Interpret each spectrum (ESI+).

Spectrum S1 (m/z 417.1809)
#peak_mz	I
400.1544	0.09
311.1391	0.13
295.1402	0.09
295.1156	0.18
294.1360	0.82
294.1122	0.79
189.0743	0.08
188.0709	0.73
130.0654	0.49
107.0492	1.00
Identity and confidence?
Ion formula probably C25H25N2O4+. Retention time: 194 s.
Annotated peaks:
  107.0492 = C7H7O+
  130.0654 = C9H8N+
  188.0709 = C11H10NO2+
  294.1122 = C18H16NO3+
  294.1360 = C18H18N2O2+•
  311.1391 = C18H19N2O3+
  400.1544 = C25H22NO4+ loss of NH3

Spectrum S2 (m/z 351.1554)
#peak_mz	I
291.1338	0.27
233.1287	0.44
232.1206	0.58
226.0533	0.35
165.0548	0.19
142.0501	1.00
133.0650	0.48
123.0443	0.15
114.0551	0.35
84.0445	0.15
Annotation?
Ion formula probably C17H23N2O6+. Retention time: 200 s.
Annotated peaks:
  84.0445 = C4H6NO+
  114.0551 = C5H8NO2+
  123.0443 = C7H7O2+
  133.0650 = C9H9O+
  142.0501 = C6H8NO3+
  165.0548 = C9H9O3+
  232.1206 = C13H16N2O2+•
  233.1287 = C13H17N2O2+
  291.1338 = C15H19N2O4+ loss of C2H4O2

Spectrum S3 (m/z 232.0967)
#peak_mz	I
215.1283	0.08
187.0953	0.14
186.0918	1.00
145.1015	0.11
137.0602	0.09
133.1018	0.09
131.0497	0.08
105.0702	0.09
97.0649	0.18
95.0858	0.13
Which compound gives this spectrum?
Ion formula probably C13H14NO3+. The call may need more than this one scan. Retention time: 202 s.
Annotated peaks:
  95.0858 = C7H11+
  97.0649 = C6H9O+
  105.0702 = C8H9+
  131.0497 = C9H7O+
  133.1018 = C10H13+ loss of C3HNO3
  137.0602 = C8H9O2+ loss of C5H5NO
  145.1015 = C11H13+ loss of C2HNO3
  186.0918 = C12H12NO+ loss of CH2O2

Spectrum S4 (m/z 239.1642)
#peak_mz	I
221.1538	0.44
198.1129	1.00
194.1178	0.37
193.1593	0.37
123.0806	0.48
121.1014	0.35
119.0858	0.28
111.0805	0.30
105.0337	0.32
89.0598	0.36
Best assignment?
C14H23O3+; most likely C14H22O3 as [M+H]+. No structure assigned. Retention time: 204 s.
Annotated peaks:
  105.0337 = C7H5O+
  111.0805 = C7H11O+
  119.0858 = C9H11+
  121.1014 = C9H13+
  123.0806 = C8H11O+
  193.1593 = C13H21O+ loss of CH2O2
  221.1538 = C14H21O2+ loss of H2O

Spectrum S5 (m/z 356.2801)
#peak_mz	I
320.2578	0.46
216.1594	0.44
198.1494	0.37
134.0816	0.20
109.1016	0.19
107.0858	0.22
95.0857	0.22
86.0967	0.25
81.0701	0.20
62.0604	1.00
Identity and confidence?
A weak lead: NAE 18:2;O2, C20H37NO4, [M+H]+. Retention time: 209 s.
Annotated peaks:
  62.0604 = C2H8NO+
  81.0701 = C6H9+
  86.0967 = C5H12N+
  95.0857 = C7H11+
  107.0858 = C8H11+
  109.1016 = C8H13+
  134.0816 = C5H12NO3+
  198.1494 = C11H20NO2+
  216.1594 = C11H22NO3+
  320.2578 = C20H34NO2+ loss of 2 H2O

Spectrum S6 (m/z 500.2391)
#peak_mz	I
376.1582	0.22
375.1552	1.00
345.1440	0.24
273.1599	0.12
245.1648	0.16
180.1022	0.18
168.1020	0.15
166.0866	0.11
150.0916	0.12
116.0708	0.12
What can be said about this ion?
Ranked ion formulas (unconfirmed): C26H34N3O7+, score 0.47. By mass alone: 166.0866 C9H12NO2+, 150.0916 C9H12NO+, 116.0708 C5H10NO2+. Retention time: 210 s.

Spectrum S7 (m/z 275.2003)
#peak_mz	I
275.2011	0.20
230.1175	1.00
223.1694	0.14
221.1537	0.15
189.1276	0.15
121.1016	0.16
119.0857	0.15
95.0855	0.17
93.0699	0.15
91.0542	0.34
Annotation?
Composition C18H27O2+; not identified further. Retention time: 211 s.
Annotated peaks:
  91.0542 = C7H7+
  93.0699 = C7H9+
  95.0855 = C7H11+
  119.0857 = C9H11+
  121.1016 = C9H13+
  189.1276 = C13H17O+ loss of C5H10O
  221.1537 = C14H21O2+ loss of C4H6
  223.1694 = C14H23O2+ loss of C4H4
  275.2011 = C18H27O2+ precursor

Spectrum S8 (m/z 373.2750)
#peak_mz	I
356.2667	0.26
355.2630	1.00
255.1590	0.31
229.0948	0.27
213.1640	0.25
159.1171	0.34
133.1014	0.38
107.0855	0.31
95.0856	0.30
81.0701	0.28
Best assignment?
Ion formula probably C24H37O3+. Retention time: 217 s.
Annotated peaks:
  81.0701 = C6H9+
  95.0856 = C7H11+
  107.0855 = C8H11+
  133.1014 = C10H13+
  159.1171 = C12H15+
  213.1640 = C16H21+
  355.2630 = C24H35O2+ loss of H2O

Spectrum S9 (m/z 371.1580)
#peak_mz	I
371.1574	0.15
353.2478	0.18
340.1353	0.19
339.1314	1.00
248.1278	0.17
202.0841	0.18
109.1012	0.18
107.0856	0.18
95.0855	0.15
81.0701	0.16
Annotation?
C18H24N2NaO5+; most likely C18H24N2O5 as [M+Na]+. No structure assigned. This ion alone may not settle the call. Retention time: 222 s.
Annotated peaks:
  81.0701 = C6H9+
  95.0855 = C7H11+
  107.0856 = C8H11+
  109.1012 = C8H13+
  202.0841 = C10H13NNaO2+
  248.1278 = C14H18NO3+
  339.1314 = C17H20N2NaO4+ loss of CH4O
  371.1574 = C18H24N2NaO5+ precursor

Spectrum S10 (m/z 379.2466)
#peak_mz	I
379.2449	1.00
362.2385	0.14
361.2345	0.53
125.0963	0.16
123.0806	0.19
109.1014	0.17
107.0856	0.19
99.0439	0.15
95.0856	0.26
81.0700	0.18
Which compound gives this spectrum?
By mass alone: 125.0963 C8H13O+, 123.0806 C8H11O+, 109.1014 C8H13+, 107.0856 C8H11+, 99.0439 C5H7O2+, 95.0856 C7H11+, 81.0700 C6H9+. Retention time: 226 s.

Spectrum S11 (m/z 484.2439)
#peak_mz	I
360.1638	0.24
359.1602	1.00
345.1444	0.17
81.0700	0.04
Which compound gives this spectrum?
C26H34N3O6+; most likely C26H33N3O6 as [M+H]+. No structure assigned. A better scan would help confirm this. Retention time: 228 s.
Annotated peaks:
  81.0700 = C6H9+
  345.1444 = C18H21N2O5+
  359.1602 = C19H23N2O5+

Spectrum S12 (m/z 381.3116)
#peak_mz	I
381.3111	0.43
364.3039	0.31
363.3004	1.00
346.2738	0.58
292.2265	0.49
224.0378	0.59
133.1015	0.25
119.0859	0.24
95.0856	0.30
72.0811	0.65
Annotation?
Ion formula probably C22H41N2O3+. Retention time: 248 s.
Annotated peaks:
  72.0811 = C4H10N+
  95.0856 = C7H11+
  119.0859 = C9H11+
  133.1015 = C10H13+
  292.2265 = C18H30NO2+ loss of C4H11NO
  346.2738 = C22H36NO2+ loss of H2O + NH3
  363.3004 = C22H39N2O2+ loss of H2O
  381.3111 = C22H41N2O3+ precursor

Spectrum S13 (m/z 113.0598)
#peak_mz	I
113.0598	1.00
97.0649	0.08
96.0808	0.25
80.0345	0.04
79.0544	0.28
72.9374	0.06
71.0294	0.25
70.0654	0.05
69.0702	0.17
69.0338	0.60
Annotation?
Composition C6H9O2+; not identified further. Retention time: 259 s.

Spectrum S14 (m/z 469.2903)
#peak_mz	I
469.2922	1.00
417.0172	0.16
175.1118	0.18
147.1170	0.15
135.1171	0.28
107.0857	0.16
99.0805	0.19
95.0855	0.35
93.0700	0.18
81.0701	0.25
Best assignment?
Ranked ion formulas (unconfirmed): C24H41N2O7+, score 0.44. By mass alone: 147.1170 C11H15+, 135.1171 C10H15+, 107.0857 C8H11+, 99.0805 C6H11O+, 95.0855 C7H11+, 93.0700 C7H9+, 81.0701 C6H9+. Retention time: 273 s.

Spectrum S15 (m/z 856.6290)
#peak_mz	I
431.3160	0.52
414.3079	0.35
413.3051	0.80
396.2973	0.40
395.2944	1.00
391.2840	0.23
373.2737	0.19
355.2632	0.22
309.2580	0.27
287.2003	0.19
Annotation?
Not annotated. Retention time: 284 s.

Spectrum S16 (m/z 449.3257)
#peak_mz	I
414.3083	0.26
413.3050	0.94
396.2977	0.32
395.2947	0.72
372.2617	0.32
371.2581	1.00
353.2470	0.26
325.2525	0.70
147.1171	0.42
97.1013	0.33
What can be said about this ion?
C27H45O5+; most likely C27H44O5 as [M+H]+. No structure assigned. Class: Steroids and steroid derivatives. Retention time: 284 s.
Annotated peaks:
  97.1013 = C7H13+
  147.1171 = C11H15+
  353.2470 = C24H33O2+ loss of C3H12O3
  371.2581 = C24H35O3+ loss of C3H10O2
  395.2947 = C27H39O2+ loss of 3 H2O
  413.3050 = C27H41O3+ loss of 2 H2O

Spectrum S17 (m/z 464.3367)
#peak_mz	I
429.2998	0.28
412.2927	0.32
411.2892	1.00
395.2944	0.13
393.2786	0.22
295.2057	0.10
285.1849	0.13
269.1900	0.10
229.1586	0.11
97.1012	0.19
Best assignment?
C27H46NO5+; most likely C27H42O5 as [M+NH4]+. No structure assigned. Class: Steroids and steroid derivatives. Retention time: 288 s.
Annotated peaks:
  97.1012 = C7H13+
  229.1586 = C16H21O+
  393.2786 = C27H37O2+ loss of H9NO3
  411.2892 = C27H39O3+ loss of 2 H2O + NH3
  429.2998 = C27H41O4+ loss of H2O + NH3

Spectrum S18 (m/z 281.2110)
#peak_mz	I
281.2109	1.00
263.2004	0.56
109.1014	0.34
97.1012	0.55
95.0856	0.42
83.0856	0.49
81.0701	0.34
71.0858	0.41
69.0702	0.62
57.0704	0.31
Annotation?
C17H29O3+; most likely C17H28O3 as [M+H]+. No structure assigned. Retention time: 294 s.
Possible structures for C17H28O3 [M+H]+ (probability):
  34% 5-Pentyl-2-furanoctanoic acid, CCCCCc1ccc(CCCCCCCC(=O)O)o1
  66% other
Annotated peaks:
  57.0704 = C4H9+
  69.0702 = C5H9+
  71.0858 = C5H11+
  81.0701 = C6H9+
  83.0856 = C6H11+
  95.0856 = C7H11+
  97.1012 = C7H13+
  109.1014 = C8H13+
  263.2004 = C17H27O2+ loss of H2O
  281.2109 = C17H29O3+ precursor

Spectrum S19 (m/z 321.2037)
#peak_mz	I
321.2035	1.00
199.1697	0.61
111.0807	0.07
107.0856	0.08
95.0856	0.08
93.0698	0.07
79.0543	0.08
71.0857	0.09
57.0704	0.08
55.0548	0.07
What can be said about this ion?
C17H30NaO4+; most likely C17H30O4 as [M+Na]+. No structure assigned. This ion alone may not settle the call. Retention time: 295 s.
Annotated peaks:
  55.0548 = C4H7+
  57.0704 = C4H9+
  71.0857 = C5H11+
  79.0543 = C6H7+
  93.0698 = C7H9+
  95.0856 = C7H11+
  107.0856 = C8H11+
  111.0807 = C7H11O+
  199.1697 = C12H23O2+
  321.2035 = C17H30NaO4+ precursor

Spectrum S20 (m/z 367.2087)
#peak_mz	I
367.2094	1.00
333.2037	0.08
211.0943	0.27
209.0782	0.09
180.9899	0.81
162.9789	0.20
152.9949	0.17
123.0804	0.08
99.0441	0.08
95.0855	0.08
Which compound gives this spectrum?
Ion formula probably C18H32NaO6+. Retention time: 296 s.

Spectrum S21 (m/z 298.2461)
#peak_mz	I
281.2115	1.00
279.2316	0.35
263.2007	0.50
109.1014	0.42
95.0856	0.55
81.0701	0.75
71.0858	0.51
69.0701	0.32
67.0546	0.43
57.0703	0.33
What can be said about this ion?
Ion formula probably C18H33O3+. The selected precursor is its M+1 isotope peak. Retention time: 297 s.

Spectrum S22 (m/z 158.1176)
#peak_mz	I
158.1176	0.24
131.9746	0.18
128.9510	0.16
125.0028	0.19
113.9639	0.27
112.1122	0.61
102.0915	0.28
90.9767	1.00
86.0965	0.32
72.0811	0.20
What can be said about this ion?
C8H16NO2+; most likely C8H15NO2 as [M+H]+. No structure assigned. Retention time: 311 s.

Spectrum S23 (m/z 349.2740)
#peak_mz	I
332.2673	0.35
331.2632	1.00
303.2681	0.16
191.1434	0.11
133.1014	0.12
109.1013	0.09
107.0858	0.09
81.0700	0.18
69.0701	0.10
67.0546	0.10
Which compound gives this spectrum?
C22H37O3+; most likely C22H36O3 as [M+H]+. No structure assigned. Retention time: 313 s.
Annotated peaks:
  67.0546 = C5H7+
  69.0701 = C5H9+
  81.0700 = C6H9+
  107.0858 = C8H11+
  109.1013 = C8H13+
  133.1014 = C10H13+
  191.1434 = C13H19O+
  303.2681 = C21H35O+ loss of CH2O2
  331.2632 = C22H35O2+ loss of H2O

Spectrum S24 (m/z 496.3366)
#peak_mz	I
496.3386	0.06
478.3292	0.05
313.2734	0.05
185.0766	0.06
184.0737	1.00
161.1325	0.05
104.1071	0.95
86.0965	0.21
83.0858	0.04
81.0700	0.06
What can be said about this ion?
By mass alone: 161.1325 C12H17+, 104.1071 C5H14NO+, 86.0965 C5H12N+, 81.0700 C6H9+. Often a marker: 104.1071 (choline); isomers are possible. Retention time: 316 s.

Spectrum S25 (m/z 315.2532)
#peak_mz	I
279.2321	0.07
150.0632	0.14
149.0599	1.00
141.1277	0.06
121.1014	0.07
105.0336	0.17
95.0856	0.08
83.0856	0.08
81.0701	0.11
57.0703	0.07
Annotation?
Composition C18H35O4+; not identified further. Retention time: 317 s.

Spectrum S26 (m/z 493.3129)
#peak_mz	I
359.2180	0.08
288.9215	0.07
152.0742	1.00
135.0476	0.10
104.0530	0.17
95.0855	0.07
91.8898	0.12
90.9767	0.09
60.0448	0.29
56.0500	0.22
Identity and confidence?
Ranked ion formulas (unconfirmed): C24H49N2O4S2+, score 0.08. By mass alone: 95.0855 C7H11+, 60.0448 C2H6NO+, 56.0500 C3H6N+. Retention time: 319 s.

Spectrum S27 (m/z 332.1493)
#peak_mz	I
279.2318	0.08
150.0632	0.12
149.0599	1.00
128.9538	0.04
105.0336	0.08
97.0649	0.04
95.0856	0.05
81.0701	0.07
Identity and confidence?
Likely Diethylene glycol dibenzoate, O=C(OCCOCCOC(=O)c1ccccc1)c1ccccc1 (C18H18O5, [M+NH4]+). Class: Benzene and substituted derivatives. Retention time: 325 s.
Possible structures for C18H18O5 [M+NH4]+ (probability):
  90% Diethylene glycol dibenzoate, O=C(OCCOCCOC(=O)c1ccccc1)c1ccccc1
  10% other
Annotated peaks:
  81.0701 = C6H9+
  95.0856 = C7H11+
  97.0649 = C6H9O+
  105.0336 = C7H5O+ benzoyl
  149.0599 = C9H9O2+

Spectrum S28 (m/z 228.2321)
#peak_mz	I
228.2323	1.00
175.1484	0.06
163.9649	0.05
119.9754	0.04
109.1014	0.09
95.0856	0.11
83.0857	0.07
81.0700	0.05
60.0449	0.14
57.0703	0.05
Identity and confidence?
C14H30NO+; most likely C14H29NO as [M+H]+. No structure assigned. Retention time: 345 s.
Annotated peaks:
  57.0703 = C4H9+
  60.0449 = C2H6NO+
  81.0700 = C6H9+
  83.0857 = C6H11+
  95.0856 = C7H11+
  109.1014 = C8H13+
  228.2323 = C14H30NO+ precursor

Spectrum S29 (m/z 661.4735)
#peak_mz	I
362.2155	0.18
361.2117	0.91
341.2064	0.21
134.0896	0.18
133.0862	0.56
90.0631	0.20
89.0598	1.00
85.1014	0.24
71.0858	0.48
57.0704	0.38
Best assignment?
By mass alone: 133.0862 C6H13O3+, 89.0598 C4H9O2+, 85.1014 C6H13+, 71.0858 C5H11+, 57.0704 C4H9+. Often a marker: 133.0862 (polyethylene glycol unit), 89.0598 (polyethylene glycol unit); isomers are possible. Retention time: 358 s.

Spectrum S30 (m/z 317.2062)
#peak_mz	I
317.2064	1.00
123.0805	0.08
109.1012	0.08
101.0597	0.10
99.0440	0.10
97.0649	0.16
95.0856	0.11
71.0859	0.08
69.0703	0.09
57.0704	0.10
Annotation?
Ranked ion formulas (unconfirmed): C15H29N2O5+, score 0.15. By mass alone: 123.0805 C8H11O+, 109.1012 C8H13+, 101.0597 C5H9O2+, 99.0440 C5H7O2+, 97.0649 C6H9O+, 95.0856 C7H11+, 71.0859 C5H11+, 69.0703 C5H9+, 57.0704 C4H9+. Retention time: 380 s.

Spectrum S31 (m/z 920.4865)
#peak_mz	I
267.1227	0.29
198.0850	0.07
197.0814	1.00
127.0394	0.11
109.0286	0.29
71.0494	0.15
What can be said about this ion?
Tentatively CC(C)C(=O)OCC1OC(OC2C(COC(=O)C(C)C)OC(OC(=O)C(C)C)C(OC(=O)C(C)C)C2OC(=O)C(C)C)C(OC(=O)C(C)C)C(OC(=O)C(C)C)C1OC(=O)C(C)C or a related isomer (C44H70O19, [M+NH4]+). Retention time: 439 s.
Possible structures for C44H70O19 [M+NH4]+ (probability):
  24% CC(C)C(=O)OCC1OC(OC2(COC(=O)C(C)C)OC(COC(=O)C(C)C)C(OC(=O)C(C)C)C2OC(=O)C(C)C)C(OC(=O)C(C)C)C(OC(=O)C(C)C)C1OC(=O)C(C)C
  11% CC(C)C(=O)OCC1OC(OC2OC(COC(=O)C(C)C)C(OC(=O)C(C)C)C(OC(=O)C(C)C)C2OC(=O)C(C)C)C(OC(=O)C(C)C)C(OC(=O)C(C)C)C1OC(=O)C(C)C
  10% CC(C)C(=O)OCC1OC(OC2C(COC(=O)C(C)C)OC(OC(=O)C(C)C)C(OC(=O)C(C)C)C2OC(=O)C(C)C)C(OC(=O)C(C)C)C(OC(=O)C(C)C)C1OC(=O)C(C)C
  6% CCCC(=O)OCC1OC(OC2C(COC(=O)CCC)OC(OC(=O)CCC)C(OC(=O)CCC)C2OC(=O)CCC)C(OC(=O)CCC)C(OC(=O)CCC)C1OC(=O)CCC
  6% CCCC(=O)OCC1OC(OC2(COC(=O)CCC)OC(COC(=O)CCC)C(OC(=O)CCC)C2OC(=O)CCC)C(OC(=O)CCC)C(OC(=O)CCC)C1OC(=O)CCC
  43% other
Annotated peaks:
  71.0494 = C4H7O+
  109.0286 = C6H5O2+
  127.0394 = C6H7O3+
  197.0814 = C10H13O4+
  267.1227 = C14H19O5+

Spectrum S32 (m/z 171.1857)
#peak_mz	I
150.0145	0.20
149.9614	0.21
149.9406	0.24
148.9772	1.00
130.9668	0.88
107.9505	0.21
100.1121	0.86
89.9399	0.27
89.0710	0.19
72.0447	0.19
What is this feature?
C10H23N2+; most likely C10H22N2 as [M+H]+. No structure assigned. Some main peaks are unassigned, so the spectrum may be mixed. Retention time: 585 s.
